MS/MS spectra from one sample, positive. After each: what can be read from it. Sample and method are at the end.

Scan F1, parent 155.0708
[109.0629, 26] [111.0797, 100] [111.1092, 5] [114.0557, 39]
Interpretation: Ion C8H11O3+, likely [M+H]+ of C8H10O3; structure open. Observed at 0.9 min.
Possible structures for C8H10O3 [M+H]+ (probability): Methacrylic anhydride, C=C(C)C(=O)OC(=O)C(=C)C: 0.14 | 2-methoxycyclohexa-2,5-diene-1-carboxylic acid, COC1=CCC=CC1C(=O)O: 0.08 | 4,10-dioxatricyclo[5.2.1.02,6]decan-3-one, O=C1OCC2C3CCC(O3)C12: 0.04 | other: 0.74
Annotated peaks: 111.0797 C7H11O+ (CO2 lost)

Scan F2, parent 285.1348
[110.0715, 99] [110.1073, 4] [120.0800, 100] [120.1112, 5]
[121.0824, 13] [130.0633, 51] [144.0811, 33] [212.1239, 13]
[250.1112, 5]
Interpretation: Small ions: 144.0811 C10H10N+, 120.0800 C8H10N+. Often a marker: 120.0800 (phenylalanine immonium); isomers are possible. Observed at 1.3 min.

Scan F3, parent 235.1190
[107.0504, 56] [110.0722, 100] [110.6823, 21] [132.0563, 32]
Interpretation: Best structure, with high confidence: Cyclo(his-pro), O=C1C(Cc2cnc[nH]2)N=C(O)C2CCCN12 (C11H14N4O2, [M+H]+). Observed at 0.4 min.
Possible structures for C11H14N4O2 [M+H]+ (probability): Cyclo(his-pro), O=C1C(Cc2cnc[nH]2)N=C(O)C2CCCN12: 0.95 | other: 0.05
Annotated peaks: 132.0563 C7H6N3+

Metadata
Organism or sample type: Salinispora pacifica
Mass spectrometer: 6520 Quadrupole Time-of-Flight LC/MS
This injection: setting: isolation site: Hawaii; time: day 7; extract: ethyl acetate; strain: CNT_855; medium: A1 medium
Title: Salinispora chemotyping project
Repository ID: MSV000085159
